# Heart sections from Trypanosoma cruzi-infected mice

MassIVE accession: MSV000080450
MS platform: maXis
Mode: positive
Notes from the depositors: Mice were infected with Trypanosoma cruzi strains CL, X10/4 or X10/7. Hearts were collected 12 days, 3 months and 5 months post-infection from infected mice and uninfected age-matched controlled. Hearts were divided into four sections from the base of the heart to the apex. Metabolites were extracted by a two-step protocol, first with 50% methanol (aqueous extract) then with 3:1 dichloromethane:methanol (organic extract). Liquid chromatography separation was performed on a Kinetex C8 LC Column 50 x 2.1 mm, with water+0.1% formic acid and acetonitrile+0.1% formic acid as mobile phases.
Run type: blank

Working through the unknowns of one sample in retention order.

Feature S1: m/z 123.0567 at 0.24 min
* m/z 78.0331: 80 <C5H4N+>
* m/z 80.0512: 614 <C5H6N+>
* m/z 81.0566: 31
* m/z 96.0473: 126
* m/z 106.0292: 19
* m/z 113.9597: 21
* m/z 114.0102: 27
* m/z 123.0567: 999 <precursor>
Call: Tentatively Nicotinamide, NC(=O)c1cccnc1 (C6H6N2O, [M+H]+). This scan alone may not settle the call. Estimated probability 0.57.
Candidates for C6H6N2O [M+H]+, with the chance of each: Nicotinamide, NC(=O)c1cccnc1 57%; not listed 43%

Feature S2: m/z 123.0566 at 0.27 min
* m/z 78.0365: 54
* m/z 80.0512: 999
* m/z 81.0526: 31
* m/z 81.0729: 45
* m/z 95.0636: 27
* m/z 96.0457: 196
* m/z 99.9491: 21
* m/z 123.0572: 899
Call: Neutral losses: HCN to 96.0457, HNCO to 80.0512. No formula scored well. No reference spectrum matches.

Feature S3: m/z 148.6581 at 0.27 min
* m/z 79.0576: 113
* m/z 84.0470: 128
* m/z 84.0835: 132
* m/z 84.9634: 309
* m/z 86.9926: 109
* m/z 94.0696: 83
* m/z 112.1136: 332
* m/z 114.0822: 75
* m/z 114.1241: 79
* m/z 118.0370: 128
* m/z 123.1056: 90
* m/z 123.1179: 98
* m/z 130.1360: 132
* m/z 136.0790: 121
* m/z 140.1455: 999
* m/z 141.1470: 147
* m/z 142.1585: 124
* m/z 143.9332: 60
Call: No formula scored well. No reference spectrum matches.
